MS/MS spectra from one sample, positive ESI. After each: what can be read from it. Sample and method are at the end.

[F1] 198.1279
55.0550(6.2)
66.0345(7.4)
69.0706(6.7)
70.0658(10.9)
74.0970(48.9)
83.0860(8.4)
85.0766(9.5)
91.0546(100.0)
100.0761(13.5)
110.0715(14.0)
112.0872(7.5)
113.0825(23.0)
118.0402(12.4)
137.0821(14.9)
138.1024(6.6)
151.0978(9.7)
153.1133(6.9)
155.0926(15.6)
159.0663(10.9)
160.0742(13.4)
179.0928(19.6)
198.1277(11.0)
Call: Composition C14H16N+; not identified further. RT = 4.6 min

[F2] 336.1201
55.0550(3.9) "C4H7+"
57.0706(4.5) "C4H9+"
67.0549(2.7) "C5H7+"
69.0705(7.9) "C5H9+"
71.0861(3.6) "C5H11+"
80.9482(3.2)
81.0703(3.5) "C6H9+"
83.0861(4.6) "C6H11+"
85.1016(1.1) "C6H13+"
93.0702(2.4) "C7H9+"
95.0857(4.5) "C7H11+"
97.1015(4.4) "C7H13+"
107.0858(1.4) "C8H11+"
109.1013(1.5) "C8H13+"
111.1169(1.0) "C8H15+"
127.0364(3.9) "C4H8NaO3+"
129.0520(1.1) "C4H10NaO3+"
135.1166(1.0) "C10H15+"
303.3036(1.2)
308.0891(1.2) "C16H15NNaO4+ loss of C2H4"
321.3157(1.5)
336.1201(100.0) "precursor"
Call: Likely Coumarin 314, CCOC(=O)c1cc2cc3c4c(c2oc1=O)CCCN4CCC3 (C18H19NO4, [M+Na]+). Another ion of the same compound would help confirm this. RT = 4.7 min

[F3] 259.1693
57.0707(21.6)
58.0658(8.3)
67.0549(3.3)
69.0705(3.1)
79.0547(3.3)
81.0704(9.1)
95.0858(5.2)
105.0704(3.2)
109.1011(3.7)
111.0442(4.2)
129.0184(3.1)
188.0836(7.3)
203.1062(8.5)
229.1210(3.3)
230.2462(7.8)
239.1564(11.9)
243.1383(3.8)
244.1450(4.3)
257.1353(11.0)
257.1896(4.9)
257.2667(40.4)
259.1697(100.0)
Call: C17H23O2+; most likely C17H22O2 as [M+H]+. No structure assigned. RT = 3.2 min

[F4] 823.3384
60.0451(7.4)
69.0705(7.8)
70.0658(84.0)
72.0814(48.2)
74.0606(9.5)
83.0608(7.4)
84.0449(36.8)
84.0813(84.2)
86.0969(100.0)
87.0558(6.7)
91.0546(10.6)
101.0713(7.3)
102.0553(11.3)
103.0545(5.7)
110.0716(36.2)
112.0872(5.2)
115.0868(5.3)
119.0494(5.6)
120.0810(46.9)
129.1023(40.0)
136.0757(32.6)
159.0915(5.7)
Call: By mass alone: 159.0915 C10H11N2+, 136.0757 C8H10NO+, 129.1023 C6H13N2O+, 120.0810 C8H10N+, 115.0868 C5H11N2O+, 112.0872 C5H10N3+, 110.0716 C5H8N3+, 103.0545 C8H7+, 102.0553 C4H8NO2+, 101.0713 C4H9N2O+, 91.0546 C7H7+, 87.0558 C3H7N2O+, 86.0969 C5H12N+, 84.0813 C5H10N+, 84.0449 C4H6NO+, 83.0608 C4H7N2+. No formula scored well. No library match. RT = 2.8 min

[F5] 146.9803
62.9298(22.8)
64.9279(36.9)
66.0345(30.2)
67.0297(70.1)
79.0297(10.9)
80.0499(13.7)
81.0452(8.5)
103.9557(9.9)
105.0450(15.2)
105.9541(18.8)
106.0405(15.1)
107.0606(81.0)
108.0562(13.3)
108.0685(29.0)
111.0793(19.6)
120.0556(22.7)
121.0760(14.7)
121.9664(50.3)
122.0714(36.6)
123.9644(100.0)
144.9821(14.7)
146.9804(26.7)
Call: No formula scored well. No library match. RT = 4.8 min

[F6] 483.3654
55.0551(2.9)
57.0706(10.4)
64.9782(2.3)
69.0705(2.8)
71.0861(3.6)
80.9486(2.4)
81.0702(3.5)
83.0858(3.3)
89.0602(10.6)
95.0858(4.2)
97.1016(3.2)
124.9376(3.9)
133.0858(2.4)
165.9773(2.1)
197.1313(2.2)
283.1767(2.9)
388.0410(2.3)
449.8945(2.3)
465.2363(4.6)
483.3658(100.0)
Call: By mass alone: 133.0858 C6H13O3+, 97.1016 C7H13+, 95.0858 C7H11+, 89.0602 C4H9O2+, 83.0858 C6H11+, 81.0702 C6H9+. No formula scored well. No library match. RT = 3.5 min

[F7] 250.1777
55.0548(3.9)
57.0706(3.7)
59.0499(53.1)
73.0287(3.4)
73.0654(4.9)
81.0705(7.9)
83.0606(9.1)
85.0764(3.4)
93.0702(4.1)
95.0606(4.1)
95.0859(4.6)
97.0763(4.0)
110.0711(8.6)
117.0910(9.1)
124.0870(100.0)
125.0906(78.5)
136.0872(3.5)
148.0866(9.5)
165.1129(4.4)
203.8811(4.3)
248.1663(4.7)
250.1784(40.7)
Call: By mass alone: 117.0910 C6H13O2+. No formula scored well. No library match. RT = 4.2 min

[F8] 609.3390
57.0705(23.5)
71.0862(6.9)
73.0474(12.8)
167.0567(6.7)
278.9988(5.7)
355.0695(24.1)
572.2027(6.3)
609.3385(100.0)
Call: Best ion formula, uncertain: C34H50NaO8+. Another ion of the same compound would help confirm this. RT = 4.7 min

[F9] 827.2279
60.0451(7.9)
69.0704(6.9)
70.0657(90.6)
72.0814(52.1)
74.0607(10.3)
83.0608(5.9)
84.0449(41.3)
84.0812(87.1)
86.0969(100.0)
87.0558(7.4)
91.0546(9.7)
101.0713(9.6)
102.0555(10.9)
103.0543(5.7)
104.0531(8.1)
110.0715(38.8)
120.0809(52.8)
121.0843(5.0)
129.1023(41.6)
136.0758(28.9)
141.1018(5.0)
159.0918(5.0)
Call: By mass alone: 136.0758 C8H10NO+, 129.1023 C6H13N2O+, 120.0809 C8H10N+, 110.0715 C5H8N3+, 103.0543 C8H7+, 102.0555 C4H8NO2+, 101.0713 C4H9N2O+, 91.0546 C7H7+, 86.0969 C5H12N+, 84.0812 C5H10N+, 84.0449 C4H6NO+, 83.0608 C4H7N2+. No formula scored well. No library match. RT = 2.8 min

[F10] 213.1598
55.0550(21.0) "C4H7+ loss of C7H14N2O2"
57.0706(20.4) "C4H9+ loss of C7H12N2O2"
67.0549(20.1) "C5H7+ loss of C6H14N2O2"
69.0705(16.2) "C5H9+ loss of C6H12N2O2"
70.0659(18.8) "C4H8N+ loss of C7H13NO2"
81.0705(33.8) "C6H9+ loss of C5H12N2O2"
83.0860(26.4) "C6H11+ loss of C5H10N2O2"
85.0650(9.5) "C5H9O+ loss of C6H12N2O"
88.0761(100.0) "C4H10NO+ loss of C7H11NO"
90.9035(11.2)
95.0860(44.1) "C7H11+ loss of C4H10N2O2"
97.0650(10.4) "C6H9O+ loss of C5H12N2O"
102.0915(9.1) "C5H12NO+ loss of C6H9NO"
107.0856(9.6) "C8H11+ loss of C3H10N2O2"
109.1014(15.0) "C8H13+ loss of C3H8N2O2"
131.9298(23.4)
149.9402(16.2)
172.0972(9.2)
172.9559(12.5)
173.0817(17.5)
174.0770(11.5)
213.1589(39.8) "precursor"
Call: Best ion formula, uncertain: C11H21N2O2+. RT = 3.8 min

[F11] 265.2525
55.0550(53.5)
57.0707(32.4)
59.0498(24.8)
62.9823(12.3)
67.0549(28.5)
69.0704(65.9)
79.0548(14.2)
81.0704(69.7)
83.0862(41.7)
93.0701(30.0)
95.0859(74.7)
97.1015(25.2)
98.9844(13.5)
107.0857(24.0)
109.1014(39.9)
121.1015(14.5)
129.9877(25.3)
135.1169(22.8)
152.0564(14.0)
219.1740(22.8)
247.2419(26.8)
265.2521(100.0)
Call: Mass differences fit H2O to 247.2419. By mass alone: 135.1169 C10H15+, 121.1015 C9H13+, 109.1014 C8H13+, 107.0857 C8H11+, 97.1015 C7H13+, 95.0859 C7H11+, 93.0701 C7H9+, 81.0704 C6H9+. No formula scored well. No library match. RT = 4.9 min

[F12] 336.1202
55.0550(3.5) "C4H7+"
57.0707(2.9) "C4H9+"
67.0548(2.6) "C5H7+"
69.0704(4.5) "C5H9+"
71.0863(2.0) "C5H11+"
81.0704(3.3) "C6H9+"
83.0859(3.5) "C6H11+"
86.0605(0.6) "C4H8NO+"
93.0701(1.2) "C7H9+"
95.0859(2.6) "C7H11+"
97.1016(2.2) "C7H13+"
107.0607(1.1)
107.0858(0.7) "C8H11+"
109.1013(1.1) "C8H13+"
111.1166(0.7) "C8H15+"
114.0912(1.3) "C6H12NO+"
127.0370(1.3) "C4H8NaO3+"
135.1170(1.2) "C10H15+"
303.3033(0.5)
308.0900(2.7) "C16H15NNaO4+ loss of C2H4"
321.3148(1.7)
336.1200(100.0) "precursor"
Call: Tentatively Coumarin 314, CCOC(=O)c1cc2cc3c4c(c2oc1=O)CCCN4CCC3 (C18H19NO4, [M+Na]+). Another ion of the same compound would help confirm this. RT = 3.9 min

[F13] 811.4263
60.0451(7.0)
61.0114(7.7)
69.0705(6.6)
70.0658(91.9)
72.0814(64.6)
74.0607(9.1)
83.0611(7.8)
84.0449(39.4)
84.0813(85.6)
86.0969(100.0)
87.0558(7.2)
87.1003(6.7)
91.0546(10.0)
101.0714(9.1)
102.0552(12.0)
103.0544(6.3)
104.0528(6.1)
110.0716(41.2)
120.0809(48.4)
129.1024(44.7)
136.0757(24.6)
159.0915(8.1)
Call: By mass alone: 159.0915 C10H11N2+, 136.0757 C8H10NO+, 129.1024 C6H13N2O+, 120.0809 C8H10N+, 110.0716 C5H8N3+, 103.0544 C8H7+, 102.0552 C4H8NO2+, 101.0714 C4H9N2O+, 91.0546 C7H7+, 87.0558 C3H7N2O+, 86.0969 C5H12N+, 84.0813 C5H10N+, 84.0449 C4H6NO+. No formula scored well. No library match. RT = 2.8 min

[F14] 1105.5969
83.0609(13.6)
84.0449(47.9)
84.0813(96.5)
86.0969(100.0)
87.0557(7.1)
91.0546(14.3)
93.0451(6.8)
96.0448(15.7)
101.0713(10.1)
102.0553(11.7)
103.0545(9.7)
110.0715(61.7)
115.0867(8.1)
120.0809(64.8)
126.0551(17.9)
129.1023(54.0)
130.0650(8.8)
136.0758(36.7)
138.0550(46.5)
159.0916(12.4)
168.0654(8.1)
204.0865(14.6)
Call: By mass alone: 168.0654 C8H10NO3+, 159.0916 C10H11N2+, 138.0550 C7H8NO2+, 136.0758 C8H10NO+, 130.0650 C9H8N+, 129.1023 C6H13N2O+, 126.0551 C6H8NO2+, 120.0809 C8H10N+, 115.0867 C5H11N2O+, 110.0715 C5H8N3+, 103.0545 C8H7+, 102.0553 C4H8NO2+, 101.0713 C4H9N2O+, 96.0448 C5H6NO+, 93.0451 C5H5N2+, 91.0546 C7H7+, 87.0557 C3H7N2O+, 86.0969 C5H12N+, 84.0813 C5H10N+, 84.0449 C4H6NO+, 83.0609 C4H7N2+. No formula scored well. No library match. RT = 2.9 min

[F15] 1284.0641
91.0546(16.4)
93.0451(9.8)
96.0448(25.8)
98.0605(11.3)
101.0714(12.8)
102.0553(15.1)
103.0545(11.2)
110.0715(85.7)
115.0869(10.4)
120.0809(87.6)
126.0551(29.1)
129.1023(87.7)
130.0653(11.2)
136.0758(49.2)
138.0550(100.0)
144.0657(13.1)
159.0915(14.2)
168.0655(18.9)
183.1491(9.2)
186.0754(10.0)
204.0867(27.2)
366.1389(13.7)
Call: By mass alone: 168.0655 C8H10NO3+, 159.0915 C10H11N2+, 144.0657 C6H10NO3+, 138.0550 C7H8NO2+, 136.0758 C8H10NO+, 130.0653 C9H8N+, 129.1023 C6H13N2O+, 126.0551 C6H8NO2+, 120.0809 C8H10N+, 115.0869 C5H11N2O+, 110.0715 C5H8N3+, 103.0545 C8H7+, 102.0553 C4H8NO2+, 101.0714 C4H9N2O+, 98.0605 C5H8NO+, 96.0448 C5H6NO+, 93.0451 C5H5N2+, 91.0546 C7H7+. No formula scored well. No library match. RT = 2.8 min

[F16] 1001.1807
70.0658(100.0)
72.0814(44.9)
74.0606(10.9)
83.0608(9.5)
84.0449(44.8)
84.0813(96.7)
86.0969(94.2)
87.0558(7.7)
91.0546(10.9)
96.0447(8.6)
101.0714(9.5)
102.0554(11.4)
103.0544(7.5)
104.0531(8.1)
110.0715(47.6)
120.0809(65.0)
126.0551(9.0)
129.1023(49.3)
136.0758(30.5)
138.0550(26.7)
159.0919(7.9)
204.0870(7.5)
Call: By mass alone: 159.0919 C10H11N2+, 138.0550 C7H8NO2+, 136.0758 C8H10NO+, 129.1023 C6H13N2O+, 126.0551 C6H8NO2+, 120.0809 C8H10N+, 110.0715 C5H8N3+, 103.0544 C8H7+, 102.0554 C4H8NO2+, 101.0714 C4H9N2O+, 96.0447 C5H6NO+, 91.0546 C7H7+, 87.0558 C3H7N2O+, 86.0969 C5H12N+, 84.0813 C5H10N+, 84.0449 C4H6NO+, 83.0608 C4H7N2+. No formula scored well. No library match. RT = 2.9 min

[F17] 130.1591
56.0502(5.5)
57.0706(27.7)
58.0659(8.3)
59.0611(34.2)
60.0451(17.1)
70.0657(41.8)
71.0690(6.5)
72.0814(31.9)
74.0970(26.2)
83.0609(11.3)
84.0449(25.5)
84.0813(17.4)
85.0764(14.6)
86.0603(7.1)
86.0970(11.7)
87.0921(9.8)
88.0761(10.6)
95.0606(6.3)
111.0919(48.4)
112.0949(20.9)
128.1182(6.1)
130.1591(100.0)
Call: Best ion formula, uncertain: C8H20N+. RT = 4.2 min

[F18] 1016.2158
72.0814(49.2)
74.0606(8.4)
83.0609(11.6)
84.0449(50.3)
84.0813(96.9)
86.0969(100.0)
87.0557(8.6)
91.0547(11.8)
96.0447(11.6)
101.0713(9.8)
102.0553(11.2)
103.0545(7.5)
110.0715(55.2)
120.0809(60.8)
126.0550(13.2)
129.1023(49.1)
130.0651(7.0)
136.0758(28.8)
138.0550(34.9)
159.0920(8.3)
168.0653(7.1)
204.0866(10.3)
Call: By mass alone: 168.0653 C8H10NO3+, 159.0920 C10H11N2+, 138.0550 C7H8NO2+, 136.0758 C8H10NO+, 130.0651 C9H8N+, 129.1023 C6H13N2O+, 126.0550 C6H8NO2+, 120.0809 C8H10N+, 110.0715 C5H8N3+, 103.0545 C8H7+, 102.0553 C4H8NO2+, 101.0713 C4H9N2O+, 96.0447 C5H6NO+, 91.0547 C7H7+, 87.0557 C3H7N2O+, 86.0969 C5H12N+, 84.0813 C5H10N+, 84.0449 C4H6NO+, 83.0609 C4H7N2+, 74.0606 C3H8NO+. No formula scored well. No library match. RT = 2.8 min

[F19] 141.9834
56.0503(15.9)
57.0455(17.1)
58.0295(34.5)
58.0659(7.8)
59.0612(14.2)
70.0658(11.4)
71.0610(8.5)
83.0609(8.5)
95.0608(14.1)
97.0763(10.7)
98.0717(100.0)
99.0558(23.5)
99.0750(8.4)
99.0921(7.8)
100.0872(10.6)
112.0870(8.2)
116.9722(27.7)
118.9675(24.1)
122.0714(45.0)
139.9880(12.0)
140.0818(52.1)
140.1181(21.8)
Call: No formula scored well. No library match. RT = 4.6 min

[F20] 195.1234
58.0659(36.5) "C3H8N+ loss of C6H7N3O"
59.0611(32.1) "C2H7N2+ loss of C7H8N2O"
70.0657(40.4) "C4H8N+ loss of C5H7N3O"
83.0609(35.5) "C4H7N2+ loss of C5H8N2O"
85.0766(29.8) "C4H9N2+ loss of C5H6N2O"
89.0601(57.2)
95.0608(32.9) "C5H7N2+ loss of C4H8N2O"
97.0764(35.6) "C5H9N2+ loss of C4H6N2O"
109.0763(37.9) "C6H9N2+ loss of C3H6N2O"
110.0716(74.4) "C5H8N3+ loss of C4H7NO"
111.0919(63.0) "C6H11N2+ loss of C3H4N2O"
112.0875(64.6) "C5H10N3+ loss of C4H5NO"
113.0826(33.0) "C4H9N4+ loss of C5H6O"
124.0872(32.0) "C6H10N3+ loss of C3H5NO"
135.0442(88.1)
136.0869(100.0) "C7H10N3+ loss of C2H5NO"
138.0663(50.3) "C6H8N3O+ loss of C3H7N"
138.1025(31.6) "C7H12N3+ loss of C2H3NO"
151.0975(61.5) "C7H11N4+ loss of C2H4O"
153.1134(63.7) "C7H13N4+ loss of C2H2O"
177.1129(30.1)
195.1242(34.8) "precursor"
Call: Best ion formula, uncertain: C9H15N4O+. Another ion of the same compound would help confirm this. RT = 4.6 min

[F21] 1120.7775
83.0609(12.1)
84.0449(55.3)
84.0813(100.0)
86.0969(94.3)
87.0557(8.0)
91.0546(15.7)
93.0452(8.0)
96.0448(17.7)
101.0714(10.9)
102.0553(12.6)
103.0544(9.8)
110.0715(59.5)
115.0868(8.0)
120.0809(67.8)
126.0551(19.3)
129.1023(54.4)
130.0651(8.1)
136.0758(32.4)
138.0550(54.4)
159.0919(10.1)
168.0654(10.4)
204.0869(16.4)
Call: By mass alone: 168.0654 C8H10NO3+, 159.0919 C10H11N2+, 138.0550 C7H8NO2+, 136.0758 C8H10NO+, 130.0651 C9H8N+, 129.1023 C6H13N2O+, 126.0551 C6H8NO2+, 120.0809 C8H10N+, 115.0868 C5H11N2O+, 110.0715 C5H8N3+, 103.0544 C8H7+, 102.0553 C4H8NO2+, 101.0714 C4H9N2O+, 96.0448 C5H6NO+, 93.0452 C5H5N2+, 91.0546 C7H7+, 87.0557 C3H7N2O+, 86.0969 C5H12N+, 84.0813 C5H10N+, 84.0449 C4H6NO+, 83.0609 C4H7N2+. No formula scored well. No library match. RT = 2.8 min

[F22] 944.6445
69.0705(5.9) "C5H9+"
70.0658(95.8) "C4H8N+"
72.0814(53.7) "C4H10N+"
74.0607(7.2) "C3H8NO+"
83.0609(10.4) "C4H7N2+"
84.0449(44.7) "C4H6NO+"
84.0813(72.8) "C5H10N+"
86.0969(100.0) "C5H12N+"
87.0556(5.9) "C3H7N2O+"
91.0546(12.6) "C7H7+"
101.0714(12.0) "C4H9N2O+"
102.0553(12.4) "C4H8NO2+"
103.0546(6.1) "C8H7+"
104.0532(6.3)
110.0716(46.5) "C5H8N3+"
120.0809(56.9) "C8H10N+"
126.0553(8.6) "C6H8NO2+"
129.1024(42.8) "C6H13N2O+"
130.0653(6.7)
136.0758(25.1) "C8H10NO+"
138.0552(14.1) "C7H8NO2+"
159.0913(6.8) "C10H11N2+"
Call: Probably LPE O-18:2, C23H46NO6P, as [2M+NH4]+. Another ion of the same compound would help confirm this. RT = 2.9 min

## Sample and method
Organism or sample type: Mus musculus
MS platform: Q Exactive
Run details: method: C8 column, positive mode, Q Exactive; run type: standard
Dataset: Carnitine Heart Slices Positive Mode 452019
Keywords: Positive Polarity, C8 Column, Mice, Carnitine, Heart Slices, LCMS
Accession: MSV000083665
